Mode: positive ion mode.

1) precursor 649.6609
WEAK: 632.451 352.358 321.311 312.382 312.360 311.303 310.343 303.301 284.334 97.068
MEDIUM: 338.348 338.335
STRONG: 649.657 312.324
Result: Likely N-[1-(icosanoylamino)ethyl]icosanamide, CCCCCCCCCCCCCCCCCCCC(=O)NC(C)NC(=O)CCCCCCCCCCCCCCCCCCC or a close isomer (C42H84N2O2, [M+H]+). Likely class: Fatty Acyls. Estimated probability 0.71. RT 4.5 min.
Fragment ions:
  649.657 C42H85N2O2+ precursor
  352.358 C23H46NO+
  312.360 C21H46N+
  312.324 C20H42NO+
  303.301 C17H39N2O2+
Chance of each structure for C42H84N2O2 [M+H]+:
  N-[1-(icosanoylamino)ethyl]icosanamide, CCCCCCCCCCCCCCCCCCCC(=O)NC(C)NC(=O)CCCCCCCCCCCCCCCCCCC (0.71)
  something else (0.29)

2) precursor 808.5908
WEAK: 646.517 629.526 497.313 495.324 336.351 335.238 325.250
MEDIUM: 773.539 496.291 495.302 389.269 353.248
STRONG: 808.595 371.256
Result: Best ion formula, uncertain: C46H82NO10+. This scan alone may not settle the call. Estimated probability 0.77. RT 4.6 min.
Fragment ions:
  808.595 C46H82NO10+ precursor
  646.517 C43H68NO3+ (C3H14O7 lost)
  629.526 C44H69O2+ (C2H13NO8 lost)
  497.313 C27H45O8+
  496.291 C26H42NO8+
  389.269 C24H37O4+
  371.256 C24H35O3+
  353.248 C24H33O2+
  335.238 C24H31O+
  325.250 C23H33O+

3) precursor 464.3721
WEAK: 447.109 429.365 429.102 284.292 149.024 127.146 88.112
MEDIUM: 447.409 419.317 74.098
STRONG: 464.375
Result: Best ion formula, uncertain: C28H50NO4+. This scan alone may not settle the call. RT 4.8 min.

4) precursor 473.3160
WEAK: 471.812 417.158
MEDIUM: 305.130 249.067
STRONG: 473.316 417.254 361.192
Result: Best ion formula, uncertain: C29H46O3P+. Estimated probability 0.72. RT 4.6 min.
Fragment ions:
  473.316 C29H46O3P+ precursor
  417.254 C25H38O3P+ (C4H8 lost)
  361.192 C21H30O3P+ (C8H16 lost)
  305.130 C17H22O3P+ (C12H24 lost)
  249.067 C13H14O3P+
Chance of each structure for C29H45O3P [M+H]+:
  CC(C)(C)c1ccc(OP(C)(=O)Oc2ccc(C(C)(C)C)cc2C(C)(C)C)c(C(C)(C)C)c1 (0.30)
  bis(2,4-ditert-butylphenyl) methyl phosphite, COP(Oc1ccc(C(C)(C)C)cc1C(C)(C)C)Oc1ccc(C(C)(C)C)cc1C(C)(C)C (0.11)
  Cc1cc(C(C)(C)C)c(OP(O)Oc2ccc(C(C)(C)C)cc2C(C)(C)C)c(C(C)(C)C)c1 (0.04)
  Cc1cc(C(C)(C)C)cc(C(C)(C)C)c1OP(O)Oc1ccc(C(C)(C)C)cc1C(C)(C)C (0.03)
  something else (0.52)

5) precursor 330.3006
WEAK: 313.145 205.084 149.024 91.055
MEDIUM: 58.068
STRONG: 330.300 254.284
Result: Best ion formula, uncertain: C19H40NO3+. Estimated probability 0.54. RT 4.5 min.
Fragment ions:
  330.300 C19H40NO3+ precursor
  254.284 C17H36N+ (C2H4O3 lost)

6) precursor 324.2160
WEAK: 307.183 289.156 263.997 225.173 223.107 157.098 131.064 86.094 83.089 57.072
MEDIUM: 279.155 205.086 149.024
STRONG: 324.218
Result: Ion formula C18H30NO4+; adduct and structure open. This scan alone may not settle the call. RT 4.8 min.

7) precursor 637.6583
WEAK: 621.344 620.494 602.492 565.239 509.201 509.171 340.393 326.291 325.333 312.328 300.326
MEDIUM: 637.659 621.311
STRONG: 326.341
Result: Formula candidates: C41H85N2O2+, score 0.14. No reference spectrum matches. RT 4.7 min.

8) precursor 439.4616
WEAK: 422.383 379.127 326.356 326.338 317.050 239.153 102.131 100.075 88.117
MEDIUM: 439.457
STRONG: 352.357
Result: Formula candidates: C28H59N2O+, score 0.44. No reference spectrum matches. RT 4.8 min.

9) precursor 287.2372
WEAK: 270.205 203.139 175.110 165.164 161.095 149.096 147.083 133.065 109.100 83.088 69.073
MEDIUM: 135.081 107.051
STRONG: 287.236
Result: Best ion formula, uncertain: C20H31O+. This scan alone may not settle the call. Estimated probability 0.89. RT 4.5 min.
Fragment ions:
  287.236 C20H31O+ precursor
  165.164 C12H21+ (C8H10O lost)
  161.095 C11H13O+ (C9H18 lost)
  149.096 C10H13O+ (C10H18 lost)
  135.081 C9H11O+ (C11H20 lost)
  133.065 C9H9O+ (C11H22 lost)
  109.100 C8H13+ (C12H18O lost)

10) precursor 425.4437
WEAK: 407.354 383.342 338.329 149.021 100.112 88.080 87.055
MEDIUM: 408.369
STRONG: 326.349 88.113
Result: Low-mass fragments fit 100.112 C6H14N+, 88.113 C5H14N+, 87.055 C3H7N2O+. No formula scored well. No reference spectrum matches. RT 4.6 min.

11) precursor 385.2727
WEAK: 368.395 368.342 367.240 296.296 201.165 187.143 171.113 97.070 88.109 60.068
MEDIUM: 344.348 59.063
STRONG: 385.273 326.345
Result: Best ion formula, uncertain: C25H37O3+. This scan alone may not settle the call. RT 4.6 min.

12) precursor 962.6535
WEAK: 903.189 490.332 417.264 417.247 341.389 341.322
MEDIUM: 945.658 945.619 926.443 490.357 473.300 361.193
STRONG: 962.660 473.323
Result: Best ion formula, uncertain: C58H94NO6P2+. This ion alone may not settle the call. RT 4.7 min.

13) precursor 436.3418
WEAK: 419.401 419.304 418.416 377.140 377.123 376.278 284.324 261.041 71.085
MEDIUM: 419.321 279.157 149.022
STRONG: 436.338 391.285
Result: Neutral losses: C2H7N to 391.285. Low-mass fragments fit 71.085 C5H11+. No formula scored well. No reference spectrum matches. RT 4.4 min.

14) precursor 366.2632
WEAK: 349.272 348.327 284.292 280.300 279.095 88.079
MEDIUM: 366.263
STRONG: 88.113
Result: Best ion formula, uncertain: C21H36NO4+. Estimated probability 0.85. RT 4.8 min.
Fragment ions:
  366.263 C21H36NO4+ precursor
  88.113 C5H14N+

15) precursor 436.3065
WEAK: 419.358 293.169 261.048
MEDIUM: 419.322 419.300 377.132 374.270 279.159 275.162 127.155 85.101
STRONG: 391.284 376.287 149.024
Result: Neutral losses: CH3NO to 391.284, C2H4O2 to 376.287. Low-mass fragments fit 85.101 C6H13+. No formula scored well. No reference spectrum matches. RT 4.6 min.

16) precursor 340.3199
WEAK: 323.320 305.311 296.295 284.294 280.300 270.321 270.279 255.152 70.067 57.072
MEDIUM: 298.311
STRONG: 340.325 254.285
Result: Neutral losses: C2H2O to 298.311, C2H4O2 to 280.300. Formula candidates: C21H42NO2+, score 0.79. Top candidate: [M+H]+ of C21H41NO2. Under C21H42NO2+: assigned ions: 298.311 C19H40NO+, 280.300 C19H38N+, 254.285 C17H36N+. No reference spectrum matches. RT 4.5 min.

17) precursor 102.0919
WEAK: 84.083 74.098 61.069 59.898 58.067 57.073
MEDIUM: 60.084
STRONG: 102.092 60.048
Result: Best ion formula, uncertain: C5H12NO+. RT 4.5 min.

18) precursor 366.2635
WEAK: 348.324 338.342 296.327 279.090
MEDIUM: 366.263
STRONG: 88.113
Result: Best ion formula, uncertain: C21H36NO4+. Estimated probability 0.85. RT 4.5 min.
Fragment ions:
  366.263 C21H36NO4+ precursor
  88.113 C5H14N+

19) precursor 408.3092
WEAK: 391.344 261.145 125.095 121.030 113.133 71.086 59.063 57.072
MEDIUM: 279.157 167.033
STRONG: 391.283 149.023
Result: Likely formula C24H38O4 ([M+NH4]+, ion C24H42NO4+). Estimated probability 0.87. RT 4.9 min.
Fragment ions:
  391.283 C24H39O4+ (NH3 lost)
  167.033 C8H7O4+
  149.023 C8H5O3+
Chance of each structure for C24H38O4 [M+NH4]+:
  Bis(2-ethylhexyl) terephthalate, CCCCC(CC)COC(=O)c1ccc(C(=O)OCC(CC)CCCC)cc1 (0.30)
  bis(2-ethylhexyl) benzene-1,3-dicarboxylate, CCCCC(CC)COC(=O)c1cccc(C(=O)OCC(CC)CCCC)c1 (0.09)
  dioctyl benzene-1,4-dicarboxylate, CCCCCCCCOC(=O)c1ccc(C(=O)OCCCCCCCC)cc1 (0.06)
  bis(6-methylheptyl) benzene-1,3-dicarboxylate, CC(C)CCCCCOC(=O)c1cccc(C(=O)OCCCCCC(C)C)c1 (0.04)
  dioctyl benzene-1,3-dicarboxylate, CCCCCCCCOC(=O)c1cccc(C(=O)OCCCCCCCC)c1 (0.04)
  something else (0.47)

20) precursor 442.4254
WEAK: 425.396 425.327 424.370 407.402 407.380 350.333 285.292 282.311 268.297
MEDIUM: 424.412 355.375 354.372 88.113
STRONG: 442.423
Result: Best ion formula, uncertain: C27H56NO3+. RT 4.9 min.

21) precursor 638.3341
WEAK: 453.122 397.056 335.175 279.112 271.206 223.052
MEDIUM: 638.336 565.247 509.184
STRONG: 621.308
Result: Best ion formula, uncertain: C33H54NO7P2+. Estimated probability 0.59. RT 4.7 min.
Fragment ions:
  638.336 C33H54NO7P2+ precursor
  621.308 C33H51O7P2+ (NH3 lost)
  565.247 C29H43O7P2+ (C4H11N lost)
  509.184 C25H35O7P2+ (C8H19N lost)
  453.122 C21H27O7P2+ (C12H27N lost)
Chance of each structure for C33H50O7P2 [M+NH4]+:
  CC(C)(C)c1ccc(OP2OCC3(CO2)COP(=O)(Oc2ccc(C(C)(C)C)cc2C(C)(C)C)OC3)c(C(C)(C)C)c1 (0.39)
  something else (0.61)

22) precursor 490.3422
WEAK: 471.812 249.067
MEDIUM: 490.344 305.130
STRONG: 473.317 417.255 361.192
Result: Best ion formula, uncertain: C29H49NO3P+. Likely class: Benzene and substituted derivatives. Estimated probability 0.78. RT 4.6 min.
Fragment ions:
  490.344 C29H49NO3P+ precursor
  473.317 C29H46O3P+ (NH3 lost)
  417.255 C25H38O3P+ (C4H11N lost)
  361.192 C21H30O3P+ (C8H19N lost)
  305.130 C17H22O3P+ (C12H27N lost)
  249.067 C13H14O3P+
Chance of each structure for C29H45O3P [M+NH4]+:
  bis(2,4-ditert-butylphenyl) methyl phosphite, COP(Oc1ccc(C(C)(C)C)cc1C(C)(C)C)Oc1ccc(C(C)(C)C)cc1C(C)(C)C (0.30)
  CC(C)(C)c1ccc(OP(C)(=O)Oc2ccc(C(C)(C)C)cc2C(C)(C)C)c(C(C)(C)C)c1 (0.11)
  something else (0.59)

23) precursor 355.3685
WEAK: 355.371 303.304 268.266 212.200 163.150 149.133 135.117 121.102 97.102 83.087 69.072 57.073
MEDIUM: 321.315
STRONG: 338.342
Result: Best ion formula, uncertain: C22H47N2O+. Estimated probability 0.81. RT 4.6 min.
Fragment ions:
  355.371 C22H47N2O+ precursor
  338.342 C22H44NO+ (NH3 lost)

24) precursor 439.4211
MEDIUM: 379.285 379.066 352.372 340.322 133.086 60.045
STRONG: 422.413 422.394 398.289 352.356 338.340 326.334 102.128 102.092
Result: Neutral losses: NH3 to 422.394. Low-mass fragments fit 102.128 C6H16N+, 102.092 C5H12NO+, 60.045 C2H6NO+. No formula scored well. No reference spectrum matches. RT 4.6 min.

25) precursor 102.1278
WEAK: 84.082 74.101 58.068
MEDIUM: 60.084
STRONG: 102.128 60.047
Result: Best ion formula, uncertain: C6H16N+. RT 4.9 min.

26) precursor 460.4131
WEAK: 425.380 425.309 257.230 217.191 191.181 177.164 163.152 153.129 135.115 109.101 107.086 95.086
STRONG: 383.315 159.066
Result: Best ion formula, uncertain: C30H54NO2+. This scan alone may not settle the call. RT 4.7 min.

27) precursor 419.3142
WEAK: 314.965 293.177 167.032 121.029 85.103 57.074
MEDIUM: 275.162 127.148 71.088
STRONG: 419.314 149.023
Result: Likely Diisononyl phthalate, CC(C)CCCCCCOC(=O)c1ccccc1C(=O)OCCCCCCC(C)C or a close isomer (C26H42O4, [M+H]+). Estimated probability 0.76. RT 4.8 min.
Fragment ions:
  419.314 C26H43O4+ precursor
  275.162 C17H23O3+ (C9H20O lost)
  149.023 C8H5O3+
  127.148 C9H19+
Chance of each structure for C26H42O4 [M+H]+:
  Diisononyl phthalate, CC(C)CCCCCCOC(=O)c1ccccc1C(=O)OCCCCCCC(C)C (0.76)
  Bis(3,5,5-trimethylhexyl) phthalate, CC(CCOC(=O)c1ccccc1C(=O)OCCC(C)CC(C)(C)C)CC(C)(C)C (0.08)
  something else (0.16)

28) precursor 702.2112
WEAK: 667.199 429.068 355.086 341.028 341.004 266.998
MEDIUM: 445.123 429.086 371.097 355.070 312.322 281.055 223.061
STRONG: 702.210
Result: Likely siloxane background ion. This scan alone may not settle the call. Estimated probability 0.93. RT 4.8 min.

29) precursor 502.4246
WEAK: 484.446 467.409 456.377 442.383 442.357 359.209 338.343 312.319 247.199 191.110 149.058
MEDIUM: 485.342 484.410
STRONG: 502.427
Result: Best ion formula, uncertain: C32H56NO3+. This scan alone may not settle the call. RT 4.9 min.

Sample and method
Species: Mus musculus
Run details: treatment: control diet; strain: C57BL/6; material: dorsal root ganglia; time: 16 weeks of age
Project: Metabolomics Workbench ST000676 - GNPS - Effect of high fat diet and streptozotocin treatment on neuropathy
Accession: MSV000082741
